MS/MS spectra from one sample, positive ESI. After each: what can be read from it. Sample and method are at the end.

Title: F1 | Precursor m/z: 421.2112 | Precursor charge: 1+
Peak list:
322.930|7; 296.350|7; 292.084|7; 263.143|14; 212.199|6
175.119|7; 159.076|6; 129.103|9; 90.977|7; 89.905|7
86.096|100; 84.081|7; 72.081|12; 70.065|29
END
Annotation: Ion formula probably C17H33N4O6S+. Estimated probability 0.55. RT = 2.2 min.
Peak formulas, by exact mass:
  70.065 C4H8N+
  72.081 C4H10N+
  84.081 C5H10N+
  86.096 C5H12N+
  129.103 C6H13N2O+
  159.076 C6H11N2O3+
  175.119 C6H15N4O2+
  263.143 C11H23N2O3S+

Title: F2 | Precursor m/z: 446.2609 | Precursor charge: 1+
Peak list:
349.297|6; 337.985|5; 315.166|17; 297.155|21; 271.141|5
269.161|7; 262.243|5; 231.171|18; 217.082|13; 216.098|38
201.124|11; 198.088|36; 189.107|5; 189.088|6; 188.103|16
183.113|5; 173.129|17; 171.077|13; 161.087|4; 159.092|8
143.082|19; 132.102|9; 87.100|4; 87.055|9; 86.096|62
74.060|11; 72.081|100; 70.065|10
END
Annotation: Ion formula probably C19H36N5O7+. Estimated probability 0.84. RT = 2.2 min.
Peak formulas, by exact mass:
  70.065 C4H8N+
  72.081 C4H10N+
  74.060 C3H8NO+
  86.096 C5H12N+
  87.055 C3H7N2O+
  132.102 C6H14NO2+
  143.082 C6H11N2O2+
  159.092 C10H11N2+
  171.077 C7H11N2O3+
  173.129 C8H17N2O2+
  183.113 C9H15N2O2+
  188.103 C7H14N3O3+
  189.088 C7H13N2O4+
  198.088 C8H12N3O3+
  201.124 C9H17N2O3+
  216.098 C8H14N3O4+
  217.082 C8H13N2O5+
  231.171 C11H23N2O3+
  269.161 C12H21N4O3+
  271.141 C11H19N4O4+
  297.155 C13H21N4O4+
  315.166 C13H23N4O5+

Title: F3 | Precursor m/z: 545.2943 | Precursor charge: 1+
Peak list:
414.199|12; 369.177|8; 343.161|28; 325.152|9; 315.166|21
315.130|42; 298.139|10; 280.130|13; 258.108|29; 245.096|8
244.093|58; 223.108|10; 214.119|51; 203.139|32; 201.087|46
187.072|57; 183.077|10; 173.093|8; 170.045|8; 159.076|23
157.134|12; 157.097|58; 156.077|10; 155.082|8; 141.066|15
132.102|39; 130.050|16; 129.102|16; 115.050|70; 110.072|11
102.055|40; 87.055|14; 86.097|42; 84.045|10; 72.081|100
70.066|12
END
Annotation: Likely formula C23H40N6O9 ([M+H]+, ion C23H41N6O9+). Estimated probability 0.85. RT = 2.2 min.
Peak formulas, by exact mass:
  70.066 C4H8N+
  72.081 C4H10N+
  84.045 C4H6NO+
  86.097 C5H12N+
  87.055 C3H7N2O+
  102.055 C4H8NO2+
  110.072 C5H8N3+
  115.050 C4H7N2O2+
  129.102 C6H13N2O+
  130.050 C5H8NO3+
  132.102 C6H14NO2+
  141.066 C6H9N2O2+
  155.082 C7H11N2O2+
  156.077 C6H10N3O2+
  157.097 C7H13N2O2+
  157.134 C8H17N2O+
  159.076 C6H11N2O3+
  170.045 C7H8NO4+
  173.093 C7H13N2O3+
  183.077 C8H11N2O3+
  187.072 C7H11N2O4+
  201.087 C8H13N2O4+
  203.139 C9H19N2O3+
  214.119 C9H16N3O3+
  223.108 C11H15N2O3+
  244.093 C9H14N3O5+
  258.108 C10H16N3O5+
  280.130 C13H18N3O4+
  298.139 C13H20N3O5+
  315.130 C12H19N4O6+
  343.161 C14H23N4O6+
  369.177 C16H25N4O6+
  414.199 C17H28N5O7+

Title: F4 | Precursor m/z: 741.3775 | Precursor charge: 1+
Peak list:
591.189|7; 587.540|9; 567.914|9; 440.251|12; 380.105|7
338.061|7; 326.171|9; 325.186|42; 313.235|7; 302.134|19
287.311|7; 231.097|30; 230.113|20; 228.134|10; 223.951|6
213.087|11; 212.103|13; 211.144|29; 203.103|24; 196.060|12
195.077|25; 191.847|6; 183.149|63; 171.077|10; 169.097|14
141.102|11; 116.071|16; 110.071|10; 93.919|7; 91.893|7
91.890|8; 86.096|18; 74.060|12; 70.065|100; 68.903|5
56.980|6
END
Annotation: Ion formula probably C32H53N8O12+. Estimated probability 0.71. RT = 2.4 min.
Candidates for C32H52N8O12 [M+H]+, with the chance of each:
  CC(C)CC(NC(=O)C1CCCN1C(=O)C(C)NC(=O)C(CCC(=O)O)NC(=O)C(N)C(C)O)C(=O)NC(CC(N)=O)C(=O)N1CCCC1C(=O)O (in silico), p=0.12
  not listed, p=0.88
Peak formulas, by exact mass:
  70.065 C4H8N+
  74.060 C3H8NO+
  86.096 C5H12N+
  110.071 C5H8N3+
  116.071 C5H10NO2+
  141.102 C7H13N2O+
  169.097 C8H13N2O2+
  171.077 C7H11N2O3+
  183.149 C10H19N2O+
  195.077 C9H11N2O3+
  196.060 C9H10NO4+
  203.103 C8H15N2O4+
  211.144 C11H19N2O2+
  212.103 C9H14N3O3+
  213.087 C9H13N2O4+
  228.134 C10H18N3O3+
  230.113 C9H16N3O4+
  231.097 C9H15N2O5+
  302.134 C12H20N3O6+
  313.235 C14H29N6O2+
  380.105 C11H18N5O10+
  440.251 C20H34N5O6+

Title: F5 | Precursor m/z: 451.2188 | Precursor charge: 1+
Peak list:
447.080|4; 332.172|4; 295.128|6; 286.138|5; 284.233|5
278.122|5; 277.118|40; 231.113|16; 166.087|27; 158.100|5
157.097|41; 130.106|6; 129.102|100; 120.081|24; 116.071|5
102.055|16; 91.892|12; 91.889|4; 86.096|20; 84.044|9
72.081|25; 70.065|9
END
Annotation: Likely formula C21H30N4O7 ([M+H]+, ion C21H31N4O7+). Estimated probability 0.75. RT = 2.6 min.
Peak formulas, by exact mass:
  70.065 C4H8N+
  72.081 C4H10N+
  84.044 C4H6NO+
  86.096 C5H12N+
  102.055 C4H8NO2+
  116.071 C5H10NO2+
  120.081 C8H10N+
  129.102 C6H13N2O+
  157.097 C7H13N2O2+
  166.087 C9H12NO2+
  231.113 C13H15N2O2+
  277.118 C14H17N2O4+
  295.128 C14H19N2O5+

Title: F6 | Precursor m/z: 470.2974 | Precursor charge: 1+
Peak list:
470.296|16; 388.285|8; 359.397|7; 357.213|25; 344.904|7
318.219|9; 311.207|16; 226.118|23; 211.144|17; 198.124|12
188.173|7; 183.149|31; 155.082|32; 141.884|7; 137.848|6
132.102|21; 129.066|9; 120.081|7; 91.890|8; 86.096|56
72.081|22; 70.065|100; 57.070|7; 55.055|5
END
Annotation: Likely formula C22H39N5O6 ([M+H]+, ion C22H40N5O6+). Estimated probability 0.84. RT = 2.7 min.
Peak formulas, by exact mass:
  55.055 C4H7+
  57.070 C4H9+
  70.065 C4H8N+
  72.081 C4H10N+
  86.096 C5H12N+
  120.081 C8H10N+
  129.066 C5H9N2O2+
  132.102 C6H14NO2+
  155.082 C7H11N2O2+
  183.149 C10H19N2O+
  198.124 C9H16N3O2+
  211.144 C11H19N2O2+
  226.118 C10H16N3O3+
  311.207 C15H27N4O3+
  357.213 C16H29N4O5+
  470.296 precursor

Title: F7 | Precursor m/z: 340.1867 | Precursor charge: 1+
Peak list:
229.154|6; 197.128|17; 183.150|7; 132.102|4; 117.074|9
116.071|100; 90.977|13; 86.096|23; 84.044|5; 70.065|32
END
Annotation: [M+H]+ of C16H25N3O5; a weak lead is CCC(C)C(NC(=O)C1CCC(=O)N1)C(=O)N1CCCC1C(=O)O or something close to it. Estimated probability 0.58. RT = 2.7 min.
Candidates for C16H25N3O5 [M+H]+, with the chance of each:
  CCC(C)C(NC(=O)C1CCC(=O)N1)C(=O)N1CCCC1C(=O)O, p=0.58
  CC(C)CC(NC(=O)C1CCC(=O)N1)C(=O)N1CCCC1C(=O)O, p=0.11
  not listed, p=0.31
Peak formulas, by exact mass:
  70.065 C4H8N+
  84.044 C4H6NO+
  86.096 C5H12N+
  116.071 C5H10NO2+
  132.102 C6H14NO2+
  183.150 C10H19N2O+
  197.128 C10H17N2O2+
  229.154 C11H21N2O3+

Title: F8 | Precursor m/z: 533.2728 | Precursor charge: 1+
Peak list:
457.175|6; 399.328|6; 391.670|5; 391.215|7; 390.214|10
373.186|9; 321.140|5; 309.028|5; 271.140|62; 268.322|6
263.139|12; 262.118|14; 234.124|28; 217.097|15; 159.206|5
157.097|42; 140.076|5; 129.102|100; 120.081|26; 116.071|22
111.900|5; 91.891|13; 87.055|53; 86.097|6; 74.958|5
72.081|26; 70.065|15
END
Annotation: [M+H]+ of C25H36N6O7; a weak lead is CC(C)C(NC(=O)CN)C(=O)NC(CC(N)=O)C(=O)NC(Cc1ccccc1)C(=O)N1CCCC1C(=O)O or something close to it. Estimated probability 0.51. RT = 2.8 min.
Candidates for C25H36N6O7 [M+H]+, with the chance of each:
  CC(C)C(NC(=O)CN)C(=O)NC(CC(N)=O)C(=O)NC(Cc1ccccc1)C(=O)N1CCCC1C(=O)O, p=0.51
  not listed, p=0.49
Peak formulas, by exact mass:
  70.065 C4H8N+
  72.081 C4H10N+
  86.097 C5H12N+
  87.055 C3H7N2O+
  116.071 C5H10NO2+
  120.081 C8H10N+
  129.102 C6H13N2O+
  157.097 C7H13N2O2+
  217.097 C12H13N2O2+
  234.124 C12H16N3O2+
  262.118 C13H16N3O3+
  263.139 C14H19N2O3+
  271.140 C11H19N4O4+
  321.140 C11H21N4O7+
  373.186 C19H25N4O4+
  390.214 C19H28N5O4+
  391.215 C23H27N4O2+

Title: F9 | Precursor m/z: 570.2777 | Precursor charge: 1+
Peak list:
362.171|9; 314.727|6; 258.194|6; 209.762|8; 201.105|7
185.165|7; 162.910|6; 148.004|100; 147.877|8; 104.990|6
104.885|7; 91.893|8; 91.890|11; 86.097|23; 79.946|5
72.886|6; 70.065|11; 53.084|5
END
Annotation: Small ions: 86.097 C5H12N+, 70.065 C4H8N+. RT = 3.0 min

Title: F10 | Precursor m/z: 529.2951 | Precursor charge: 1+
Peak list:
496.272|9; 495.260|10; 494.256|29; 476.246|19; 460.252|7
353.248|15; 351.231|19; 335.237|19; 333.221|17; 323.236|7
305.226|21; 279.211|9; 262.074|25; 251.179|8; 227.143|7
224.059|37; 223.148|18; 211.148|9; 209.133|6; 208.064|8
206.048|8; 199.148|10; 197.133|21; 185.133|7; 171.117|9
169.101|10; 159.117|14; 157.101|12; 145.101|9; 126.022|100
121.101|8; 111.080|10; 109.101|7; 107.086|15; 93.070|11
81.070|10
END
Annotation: Ion formula probably C26H45N2O7S+. Estimated probability 0.51. RT = 3.3 min.
Peak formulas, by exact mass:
  81.070 C6H9+
  93.070 C7H9+
  107.086 C8H11+
  109.101 C8H13+
  111.080 C7H11O+
  121.101 C9H13+
  126.022 C2H8NO3S+
  145.101 C11H13+
  157.101 C12H13+
  159.117 C12H15+
  169.101 C13H13+
  171.117 C13H15+
  185.133 C14H17+
  197.133 C15H17+
  199.148 C15H19+
  206.048 C7H12NO4S+
  208.064 C7H14NO4S+
  211.148 C16H19+
  224.059 C7H14NO5S+
  227.143 C16H19O+
  262.074 C10H16NO5S+
  323.236 C15H35N2O3S+
  476.246 C26H38NO5S+
  494.256 C26H40NO6S+

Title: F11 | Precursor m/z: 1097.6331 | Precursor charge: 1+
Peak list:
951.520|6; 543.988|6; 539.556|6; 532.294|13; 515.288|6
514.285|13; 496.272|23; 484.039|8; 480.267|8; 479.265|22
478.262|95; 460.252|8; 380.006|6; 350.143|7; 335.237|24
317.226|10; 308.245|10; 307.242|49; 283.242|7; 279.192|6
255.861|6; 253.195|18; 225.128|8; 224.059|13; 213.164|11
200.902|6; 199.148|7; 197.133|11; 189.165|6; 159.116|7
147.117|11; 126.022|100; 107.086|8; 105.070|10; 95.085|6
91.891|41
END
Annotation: Small ions: 159.116 C12H15+, 147.117 C11H15+, 107.086 C8H11+, 105.070 C8H9+, 95.085 C7H11+. RT = 3.4 min

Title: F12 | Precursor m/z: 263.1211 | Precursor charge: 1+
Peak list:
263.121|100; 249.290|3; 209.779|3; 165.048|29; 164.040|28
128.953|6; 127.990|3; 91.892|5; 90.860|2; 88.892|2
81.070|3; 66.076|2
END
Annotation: Ranked ion formulas (unconfirmed): C14H19N2OS+, score 0.35. Small ions: 81.070 C6H9+. RT = 3.8 min

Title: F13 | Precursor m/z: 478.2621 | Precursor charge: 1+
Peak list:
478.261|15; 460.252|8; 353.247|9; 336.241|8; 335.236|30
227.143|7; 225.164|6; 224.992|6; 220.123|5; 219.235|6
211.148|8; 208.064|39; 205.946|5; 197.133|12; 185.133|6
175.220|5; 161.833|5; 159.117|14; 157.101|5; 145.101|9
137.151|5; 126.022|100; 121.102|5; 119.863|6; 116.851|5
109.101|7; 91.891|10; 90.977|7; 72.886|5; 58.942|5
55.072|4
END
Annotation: [M+H-2H2O]+ of C26H43NO7S; a weak lead is CC(CCC(=O)NCCS(=O)(=O)O)C1CCC2C3C(O)CC4CC(O)CCC4(C)C3CC(=O)C12C or something close to it. Class: Steroids and steroid derivatives. Estimated probability 0.60. RT = 3.8 min.
Peak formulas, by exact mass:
  109.101 C8H13+
  121.102 C9H13+
  126.022 C2H8NO3S+
  145.101 C11H13+
  157.101 C12H13+
  159.117 C12H15+
  185.133 C14H17+
  197.133 C15H17+
  208.064 C7H14NO4S+
  211.148 C16H19+
  225.164 C17H21+
  227.143 C16H19O+
  335.236 C24H31O+
  353.247 C24H33O2+
  460.252 C26H38NO4S+
  478.261 precursor

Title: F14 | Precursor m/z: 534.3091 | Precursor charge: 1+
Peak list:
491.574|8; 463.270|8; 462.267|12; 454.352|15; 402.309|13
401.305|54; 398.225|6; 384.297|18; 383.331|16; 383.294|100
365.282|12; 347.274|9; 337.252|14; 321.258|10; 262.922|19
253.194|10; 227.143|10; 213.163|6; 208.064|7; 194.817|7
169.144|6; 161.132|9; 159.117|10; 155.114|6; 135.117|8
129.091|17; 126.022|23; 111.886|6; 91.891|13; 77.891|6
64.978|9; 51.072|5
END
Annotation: Ion formula probably C26H48NO8S+. RT = 4.2 min

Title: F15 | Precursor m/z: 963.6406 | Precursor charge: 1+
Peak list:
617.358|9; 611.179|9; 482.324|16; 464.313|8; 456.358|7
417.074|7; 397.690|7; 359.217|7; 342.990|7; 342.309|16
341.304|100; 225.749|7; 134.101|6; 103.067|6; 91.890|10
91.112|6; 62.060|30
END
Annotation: Ion formula probably C46H97N2O14P2+. Estimated probability 0.89. RT = 5.8 min.
Peak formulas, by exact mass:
  62.060 C2H8NO+
  341.304 C21H41O3+
  359.217 C17H31N2O6+
  456.358 C26H51NO3P+
  464.313 C23H47NO6P+
  482.324 C23H49NO7P+
  617.358 C28H59O10P2+

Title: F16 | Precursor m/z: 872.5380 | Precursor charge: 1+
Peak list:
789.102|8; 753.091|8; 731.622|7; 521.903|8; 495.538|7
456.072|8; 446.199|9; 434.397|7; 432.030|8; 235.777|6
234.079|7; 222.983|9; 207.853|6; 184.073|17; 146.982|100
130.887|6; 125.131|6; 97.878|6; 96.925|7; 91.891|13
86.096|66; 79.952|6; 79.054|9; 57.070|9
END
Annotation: Small ions: 86.096 C5H12N+, 79.054 C6H7+, 57.070 C4H9+. RT = 6.8 min

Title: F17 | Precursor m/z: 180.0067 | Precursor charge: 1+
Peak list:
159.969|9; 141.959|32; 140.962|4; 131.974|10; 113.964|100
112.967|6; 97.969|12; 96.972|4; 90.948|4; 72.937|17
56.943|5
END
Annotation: Likely inorganic or metal-containing ion. Estimated probability 0.80. RT = 8.4 min

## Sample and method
Source: Mus sp.
Mass spectrometer: Q Exactive
Sample: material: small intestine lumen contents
Data set: Mice GI lumen contents
Accession: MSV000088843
